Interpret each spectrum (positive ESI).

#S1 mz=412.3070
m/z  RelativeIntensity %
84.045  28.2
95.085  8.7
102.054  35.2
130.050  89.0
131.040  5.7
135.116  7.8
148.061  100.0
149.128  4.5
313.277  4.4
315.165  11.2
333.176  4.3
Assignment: A weak lead: FA 18:1 amide of glutamic acid, C23H41NO5, [M+H]+. RT = 7.9 min.
Peaks:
148.061 = C5H10NO4+
135.116 = C10H15+
130.050 = C5H8NO3+
102.054 = C4H8NO2+
95.085 = C7H11+
84.045 = C4H6NO+

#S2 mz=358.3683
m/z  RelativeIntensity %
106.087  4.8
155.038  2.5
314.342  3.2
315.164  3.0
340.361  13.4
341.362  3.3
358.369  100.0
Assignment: Ion formula probably C22H48NO2+. This scan alone may not settle the call. RT = 7.9 min

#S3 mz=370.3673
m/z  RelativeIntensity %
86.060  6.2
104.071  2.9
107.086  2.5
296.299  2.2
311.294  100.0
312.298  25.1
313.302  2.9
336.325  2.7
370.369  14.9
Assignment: Likely Choline stearate, CCCCCCCCCCCCCCCCCC(=O)OCC[N+](C)(C)C or a close isomer (C23H48NO2, [M]+). RT = 8.8 min.
Peaks:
370.369 = precursor
311.294 = C20H39O2+ (C3H9N lost)
86.060 = C4H8NO+
Possible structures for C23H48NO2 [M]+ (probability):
Choline stearate, CCCCCCCCCCCCCCCCCC(=O)OCC[N+](C)(C)C, p=79%
something else, p=21%

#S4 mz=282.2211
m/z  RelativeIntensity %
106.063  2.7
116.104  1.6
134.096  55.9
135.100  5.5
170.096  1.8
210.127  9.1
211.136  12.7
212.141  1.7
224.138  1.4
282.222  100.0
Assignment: Tentatively N-phenyl-4-(2,4,4-trimethylpentan-2-yl)aniline, CC(C)(C)CC(C)(C)c1ccc(Nc2ccccc2)cc1 (C20H27N, [M+H]+). Class: Benzene and substituted derivatives. RT = 8.8 min.
Peaks:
282.222 = precursor
211.136 = C15H17N+•
210.127 = C15H16N+ (C5H12 lost)
134.096 = C9H12N+
Possible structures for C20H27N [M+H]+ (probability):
N-phenyl-4-(2,4,4-trimethylpentan-2-yl)aniline, CC(C)(C)CC(C)(C)c1ccc(Nc2ccccc2)cc1, p=58%
DBDPA, CC(C)(C)c1ccc(Nc2ccc(C(C)(C)C)cc2)cc1, p=10%
4-(2-methylheptan-2-yl)-N-phenylaniline, CCCCCC(C)(C)c1ccc(Nc2ccccc2)cc1, p=6%
something else, p=26%

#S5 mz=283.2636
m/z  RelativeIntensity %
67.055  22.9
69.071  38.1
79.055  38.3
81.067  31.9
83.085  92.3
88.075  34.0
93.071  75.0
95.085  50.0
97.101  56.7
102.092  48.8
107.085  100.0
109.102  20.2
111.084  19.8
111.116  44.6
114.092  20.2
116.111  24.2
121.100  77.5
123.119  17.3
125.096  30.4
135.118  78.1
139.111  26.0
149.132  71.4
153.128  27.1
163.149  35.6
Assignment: Ion C18H35O2+, likely [M+H]+ of C18H34O2; structure open. RT = 9.1 min.
Peaks:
153.128 = C10H17O+
149.132 = C11H17+
139.111 = C9H15O+
125.096 = C8H13O+
121.100 = C9H13+
111.116 = C8H15+
109.102 = C8H13+
107.085 = C8H11+
97.101 = C7H13+
95.085 = C7H11+
93.071 = C7H9+
83.085 = C6H11+
79.055 = C6H7+
69.071 = C5H9+
67.055 = C5H7+

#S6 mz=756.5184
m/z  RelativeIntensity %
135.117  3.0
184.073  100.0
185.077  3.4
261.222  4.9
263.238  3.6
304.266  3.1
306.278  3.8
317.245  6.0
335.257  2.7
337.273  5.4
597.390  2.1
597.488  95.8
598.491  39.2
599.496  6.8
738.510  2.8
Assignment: A weak lead: PE 36:4;O, C41H74NO9P, [M+H]+. RT = 9.2 min.
Peaks:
597.488 = C39H65O4+
337.273 = C21H37O3+
261.222 = C18H29O+
184.073 = C5H15NO4P+

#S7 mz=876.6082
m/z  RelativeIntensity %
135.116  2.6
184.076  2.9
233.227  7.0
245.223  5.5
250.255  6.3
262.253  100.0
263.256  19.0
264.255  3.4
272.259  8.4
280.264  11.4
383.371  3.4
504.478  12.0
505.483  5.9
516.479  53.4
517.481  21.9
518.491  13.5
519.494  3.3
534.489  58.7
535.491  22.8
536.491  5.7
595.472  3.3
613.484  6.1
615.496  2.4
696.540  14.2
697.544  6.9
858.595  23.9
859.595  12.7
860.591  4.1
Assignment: A weak lead: Hex2Cer 34:2;O3, C46H85NO14, [M+H]+. RT = 9.5 min.
Peaks:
858.595 = C46H84NO13+ (H2O lost)
696.540 = C40H74NO8+
534.489 = C34H64NO3+
516.479 = C34H62NO2+
504.478 = C33H62NO2+
280.264 = C18H34NO+
262.253 = C18H32N+

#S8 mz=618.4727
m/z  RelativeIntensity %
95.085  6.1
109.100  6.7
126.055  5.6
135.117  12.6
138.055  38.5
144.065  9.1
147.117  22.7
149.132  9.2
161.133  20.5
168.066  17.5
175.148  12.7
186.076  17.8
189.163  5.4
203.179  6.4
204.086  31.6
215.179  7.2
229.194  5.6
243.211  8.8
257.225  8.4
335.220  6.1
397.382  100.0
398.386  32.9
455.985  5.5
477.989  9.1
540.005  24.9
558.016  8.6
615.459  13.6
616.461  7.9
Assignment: [M+H]+ of C37H63NO6, probably CCC(CCC(C)C1CCC2C3CC=C4CC(OC5OC(CO)C(O)C(O)C5NC(C)=O)CCC4(C)C3CCC12C)C(C)C. Class: Steroids and steroid derivatives. RT = 9.5 min.
Peaks:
397.382 = C29H49+
335.220 = C20H31O4+
257.225 = C19H29+
243.211 = C18H27+
215.179 = C16H23+
204.086 = C8H14NO5+ HexNAc oxonium
203.179 = C15H23+
189.163 = C14H21+
186.076 = C8H12NO4+
175.148 = C13H19+
168.066 = C8H10NO3+
161.133 = C12H17+
149.132 = C11H17+
147.117 = C11H15+
144.065 = C6H10NO3+
138.055 = C7H8NO2+
135.117 = C10H15+
126.055 = C6H8NO2+
109.100 = C8H13+
95.085 = C7H11+
Possible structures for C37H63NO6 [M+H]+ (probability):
CCC(CCC(C)C1CCC2C3CC=C4CC(OC5OC(CO)C(O)C(O)C5NC(C)=O)CCC4(C)C3CCC12C)C(C)C, p=70%
something else, p=30%

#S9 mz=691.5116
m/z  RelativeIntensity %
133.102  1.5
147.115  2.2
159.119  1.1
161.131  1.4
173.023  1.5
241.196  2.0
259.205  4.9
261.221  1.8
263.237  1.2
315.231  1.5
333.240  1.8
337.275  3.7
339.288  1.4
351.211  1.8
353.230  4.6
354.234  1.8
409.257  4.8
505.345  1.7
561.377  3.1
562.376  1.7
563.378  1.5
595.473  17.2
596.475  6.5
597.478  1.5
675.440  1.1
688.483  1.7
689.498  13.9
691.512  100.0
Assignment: Ion formula probably C39H72NaO8+. RT = 9.6 min.
Peaks:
691.512 = precursor
595.473 = C39H63O4+ (H9NaO4 lost)
561.377 = C31H54NaO7+
353.230 = C18H34NaO5+
339.288 = C21H39O3+
337.275 = C21H37O3+
333.240 = C19H34NaO3+
315.231 = C21H31O2+
263.237 = C18H31O+
261.221 = C18H29O+
259.205 = C18H27O+
161.131 = C12H17+
133.102 = C10H13+

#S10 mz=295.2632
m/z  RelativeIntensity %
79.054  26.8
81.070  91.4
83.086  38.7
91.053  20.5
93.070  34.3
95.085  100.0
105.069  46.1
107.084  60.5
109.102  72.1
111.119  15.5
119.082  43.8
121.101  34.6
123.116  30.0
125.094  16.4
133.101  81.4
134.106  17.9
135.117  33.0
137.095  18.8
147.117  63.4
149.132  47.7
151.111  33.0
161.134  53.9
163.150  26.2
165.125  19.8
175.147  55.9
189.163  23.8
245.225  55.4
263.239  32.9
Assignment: Ion C19H35O2+, likely [M+H]+ of C19H34O2; structure open. RT = 9.6 min.
Peaks:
149.132 = C11H17+
147.117 = C11H15+
137.095 = C9H13O+
135.117 = C10H15+
133.101 = C10H13+
123.116 = C9H15+
121.101 = C9H13+
109.102 = C8H13+
105.069 = C8H9+
95.085 = C7H11+
93.070 = C7H9+
91.053 = C7H7+
83.086 = C6H11+
81.070 = C6H9+
79.054 = C6H7+

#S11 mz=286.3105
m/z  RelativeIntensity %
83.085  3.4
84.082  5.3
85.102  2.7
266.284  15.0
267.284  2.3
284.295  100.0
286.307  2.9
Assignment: Ion formula probably C18H40NO+. RT = 9.8 min

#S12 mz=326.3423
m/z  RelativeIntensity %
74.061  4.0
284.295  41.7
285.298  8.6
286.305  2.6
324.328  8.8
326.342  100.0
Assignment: Ion C21H44NO+, likely [M+H]+ of C21H43NO; structure open. RT = 9.9 min.
Peaks:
326.342 = precursor
284.295 = C18H38NO+ (C3H6 lost)

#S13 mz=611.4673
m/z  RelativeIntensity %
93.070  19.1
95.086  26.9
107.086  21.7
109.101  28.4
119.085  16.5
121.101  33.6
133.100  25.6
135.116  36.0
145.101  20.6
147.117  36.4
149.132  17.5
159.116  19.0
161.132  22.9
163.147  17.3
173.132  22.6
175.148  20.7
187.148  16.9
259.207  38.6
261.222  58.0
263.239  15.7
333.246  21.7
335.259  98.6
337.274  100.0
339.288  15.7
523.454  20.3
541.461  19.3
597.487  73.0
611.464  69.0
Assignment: Ion formula probably C39H63O5+. RT = 9.9 min.
Peaks:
611.464 = precursor
541.461 = C36H61O3+ (C3H2O2 lost)
339.288 = C21H39O3+
337.274 = C21H37O3+
335.259 = C21H35O3+
187.148 = C14H19+
175.148 = C13H19+
173.132 = C13H17+
161.132 = C12H17+
159.116 = C12H15+
149.132 = C11H17+
147.117 = C11H15+
145.101 = C11H13+
135.116 = C10H15+
133.100 = C10H13+
121.101 = C9H13+
119.085 = C9H11+
109.101 = C8H13+
107.086 = C8H11+
95.086 = C7H11+
93.070 = C7H9+

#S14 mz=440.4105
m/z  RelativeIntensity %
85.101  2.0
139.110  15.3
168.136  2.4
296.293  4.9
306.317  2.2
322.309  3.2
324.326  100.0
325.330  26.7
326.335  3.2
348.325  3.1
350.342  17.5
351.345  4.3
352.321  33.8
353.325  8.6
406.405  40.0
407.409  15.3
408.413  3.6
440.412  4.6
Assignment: Ion C27H54NO3+, likely [M+H]+ of C27H53NO3; structure open. RT = 10.0 min.
Peaks:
440.412 = precursor
352.321 = C22H42NO2+ (C5H12O lost)
350.342 = C23H44NO+ (C4H10O2 lost)
324.326 = C21H42NO+

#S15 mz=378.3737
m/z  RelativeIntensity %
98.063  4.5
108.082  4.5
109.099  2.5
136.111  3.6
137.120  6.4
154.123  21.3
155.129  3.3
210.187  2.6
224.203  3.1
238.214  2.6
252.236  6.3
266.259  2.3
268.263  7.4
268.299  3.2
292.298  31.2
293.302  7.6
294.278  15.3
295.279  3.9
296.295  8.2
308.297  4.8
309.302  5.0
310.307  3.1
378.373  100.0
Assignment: Ion formula probably C25H48NO+. RT = 10.1 min.
Peaks:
378.373 = precursor
296.295 = C19H38NO+ (C6H10 lost)
294.278 = C19H36NO+ (C6H12 lost)
268.299 = C18H38N+
268.263 = C17H34NO+
154.123 = C9H16NO+
136.111 = C9H14N+

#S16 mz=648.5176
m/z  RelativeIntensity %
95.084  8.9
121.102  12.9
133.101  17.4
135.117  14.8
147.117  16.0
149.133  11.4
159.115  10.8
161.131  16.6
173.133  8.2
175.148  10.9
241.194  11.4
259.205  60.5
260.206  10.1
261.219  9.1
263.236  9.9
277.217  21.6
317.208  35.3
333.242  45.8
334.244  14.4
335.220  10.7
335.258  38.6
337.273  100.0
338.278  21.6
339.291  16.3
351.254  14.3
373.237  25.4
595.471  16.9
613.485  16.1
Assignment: Ion formula probably C39H70NO6+. RT = 10.2 min.
Peaks:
595.471 = C39H63O4+ (2 H2O + NH3 lost)
351.254 = C24H33NO+•
339.291 = C24H37N+•
337.273 = C21H37O3+
335.258 = C21H35O3+
335.220 = C20H31O4+
333.242 = C21H33O3+
277.217 = C18H29O2+
263.236 = C18H31O+
259.205 = C18H27O+
175.148 = C13H19+
173.133 = C13H17+
161.131 = C12H17+
149.133 = C11H17+
147.117 = C11H15+
135.117 = C10H15+
133.101 = C10H13+
121.102 = C9H13+

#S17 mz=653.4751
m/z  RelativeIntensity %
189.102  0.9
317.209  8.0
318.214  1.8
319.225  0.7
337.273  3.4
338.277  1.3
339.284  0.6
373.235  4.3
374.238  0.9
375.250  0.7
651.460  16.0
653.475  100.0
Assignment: Ion formula probably C39H66NaO6+. Another ion of the same compound would help confirm this. RT = 10.2 min

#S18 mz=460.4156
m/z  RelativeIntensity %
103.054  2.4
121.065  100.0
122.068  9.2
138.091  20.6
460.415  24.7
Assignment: Likely N-Docosanoyltyramine, CCCCCCCCCCCCCCCCCCCCCC(=O)NCCc1ccc(O)cc1 or a close isomer (C30H53NO2, [M+H]+). Class: Phenols. RT = 10.3 min.
Peaks:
460.415 = precursor
138.091 = C8H12NO+
121.065 = C8H9O+
Possible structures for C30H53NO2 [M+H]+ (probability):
N-Docosanoyltyramine, CCCCCCCCCCCCCCCCCCCCCC(=O)NCCc1ccc(O)cc1, p=50%
something else, p=50%

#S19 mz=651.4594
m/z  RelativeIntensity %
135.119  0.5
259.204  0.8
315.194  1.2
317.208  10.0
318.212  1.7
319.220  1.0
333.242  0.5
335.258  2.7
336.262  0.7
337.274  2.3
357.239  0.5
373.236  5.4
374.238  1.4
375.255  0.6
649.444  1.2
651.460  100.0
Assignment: Ion C39H64NaO6+, likely [M+Na]+ of C39H64O6; structure open. RT = 10.3 min.
Peaks:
651.460 = precursor
373.236 = C23H33O4+
357.239 = C21H34NaO3+
337.274 = C21H37O3+
335.258 = C21H35O3+
333.242 = C21H33O3+
317.208 = C18H30NaO3+
315.194 = C20H27O3+

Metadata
Source given for the study: food metagenome
Instrument: maXis
Preparation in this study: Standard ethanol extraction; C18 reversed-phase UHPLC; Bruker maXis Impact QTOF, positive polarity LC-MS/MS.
Sample metadata: method: C18 RP-UHPLC, positive mode, maXis Impact; extract: ethanol; material: hemp seed
Title: GFOP - Food - Plate11 grain nut
MassIVE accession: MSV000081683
